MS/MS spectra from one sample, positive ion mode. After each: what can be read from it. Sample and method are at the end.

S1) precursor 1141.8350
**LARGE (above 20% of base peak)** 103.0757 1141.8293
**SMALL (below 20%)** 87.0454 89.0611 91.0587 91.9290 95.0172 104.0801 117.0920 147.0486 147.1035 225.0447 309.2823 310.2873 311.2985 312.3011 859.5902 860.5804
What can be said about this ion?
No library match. Formula: undetermined. Low-mass fragments fit 89.0611 C4H9O2+, 87.0454 C4H7O2+. RT 638 s.

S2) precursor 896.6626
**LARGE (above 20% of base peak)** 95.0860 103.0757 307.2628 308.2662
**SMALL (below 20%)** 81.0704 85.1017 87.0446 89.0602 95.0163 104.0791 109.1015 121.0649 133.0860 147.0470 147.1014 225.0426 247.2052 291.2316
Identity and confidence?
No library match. Formula: undetermined. Low-mass fragments fit 89.0602 C4H9O2+, 87.0446 C4H7O2+, 85.1017 C6H13+, 81.0704 C6H9+. RT 612 s.

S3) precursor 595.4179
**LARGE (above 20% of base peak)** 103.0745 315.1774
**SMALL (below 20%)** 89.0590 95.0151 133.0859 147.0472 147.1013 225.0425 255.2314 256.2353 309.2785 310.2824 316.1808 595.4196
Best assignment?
Best ion formula, uncertain: C32H60NaO8+. This ion alone may not settle the call. RT 541 s.
Peaks:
  595.4196 = C32H60NaO8+ (precursor)
  255.2314 = C16H31O2+
  147.1013 = C7H15O3+
  103.0745 = C5H11O2+

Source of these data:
Sample origin: Homo sapiens
Instrument: Q Exactive
Preparation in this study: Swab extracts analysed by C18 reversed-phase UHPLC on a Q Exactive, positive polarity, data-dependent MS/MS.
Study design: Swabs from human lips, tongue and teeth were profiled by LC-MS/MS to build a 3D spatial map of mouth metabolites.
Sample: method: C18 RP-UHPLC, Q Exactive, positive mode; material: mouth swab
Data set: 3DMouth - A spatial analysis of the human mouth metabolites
Tags: Human, Swab, Mouth, Teeth
